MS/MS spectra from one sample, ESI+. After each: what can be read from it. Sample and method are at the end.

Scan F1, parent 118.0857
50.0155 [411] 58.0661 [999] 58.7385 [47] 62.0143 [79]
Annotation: Tentative composition C5H12NO2+. Class: Carboxylic acids and derivatives. RT 1.0 min.
Fragment ions: 58.0661 C3H8N+ (loss of C2H4O2)

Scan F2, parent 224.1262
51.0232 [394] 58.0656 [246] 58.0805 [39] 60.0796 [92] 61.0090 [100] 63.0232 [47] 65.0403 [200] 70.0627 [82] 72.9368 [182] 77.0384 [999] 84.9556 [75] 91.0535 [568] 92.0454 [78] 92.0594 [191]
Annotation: Ion formula C12H18NO3+; adduct and structure open. A better scan would help confirm this. RT 0.6 min.
Fragment ions: 51.0232 C4H3+ | 58.0656 C3H8N+ | 60.0796 C3H10N+ | 63.0232 C5H3+ | 77.0384 C6H5+ | 91.0535 C7H7+

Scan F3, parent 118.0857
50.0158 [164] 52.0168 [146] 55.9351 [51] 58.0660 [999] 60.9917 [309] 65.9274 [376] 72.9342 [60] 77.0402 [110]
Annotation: Ion formula C5H12NO2+; adduct and structure open. A better scan would help confirm this. RT 0.6 min.
Fragment ions: 52.0168 C3H2N+ (loss of C2H10O2) | 58.0660 C3H8N+ (loss of C2H4O2)

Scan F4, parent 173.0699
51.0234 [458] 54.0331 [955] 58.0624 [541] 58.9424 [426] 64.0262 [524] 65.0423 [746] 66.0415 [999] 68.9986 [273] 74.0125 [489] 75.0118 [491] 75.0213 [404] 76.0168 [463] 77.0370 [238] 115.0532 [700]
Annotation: Ion formula C10H9N2O+; adduct and structure open. A better scan would help confirm this. Some main peaks are unassigned, so the spectrum may be mixed. RT 1.0 min.

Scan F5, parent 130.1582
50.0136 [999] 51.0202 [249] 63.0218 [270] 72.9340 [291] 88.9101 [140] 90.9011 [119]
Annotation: Tentative composition C8H20N+. A better scan would help confirm this. RT 0.7 min.

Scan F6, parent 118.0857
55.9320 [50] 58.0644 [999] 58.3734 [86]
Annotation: Ion formula C5H12NO2+; adduct and structure open. Class: Carboxylic acids and derivatives. RT 0.7 min.
Fragment ions: 58.0644 C3H8N+ (loss of C2H4O2)

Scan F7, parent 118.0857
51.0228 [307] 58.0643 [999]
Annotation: Tentative composition C5H12NO2+. RT 1.0 min.
Fragment ions: 51.0228 C4H3+ (loss of CH9NO2) | 58.0643 C3H8N+ (loss of C2H4O2)

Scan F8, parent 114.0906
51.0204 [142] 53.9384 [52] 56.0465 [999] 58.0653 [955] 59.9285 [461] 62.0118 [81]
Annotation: Ion C6H12NO+, likely [M+H]+ of C6H11NO; structure open. Some main peaks are unassigned, so the spectrum may be mixed. RT 1.0 min.

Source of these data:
Source: Antarctic bacteria
MS platform: Agilent QTOF
Study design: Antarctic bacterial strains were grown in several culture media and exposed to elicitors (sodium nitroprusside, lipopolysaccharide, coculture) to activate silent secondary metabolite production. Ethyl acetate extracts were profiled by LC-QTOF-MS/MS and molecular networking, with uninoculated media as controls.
Preparation in this study: In situ ethyl acetate extraction of 7-day cultures at 15 °C, dried, resuspended in methanol; 1 µL on Zorbax C8 RRHD column, water/acetonitrile gradient, Agilent QTOF MS/MS at 20 eV.
Medium: ES
Dataset: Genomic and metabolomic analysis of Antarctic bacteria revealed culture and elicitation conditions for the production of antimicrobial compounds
Tags: Metabolome, Antarctic, Bacteria
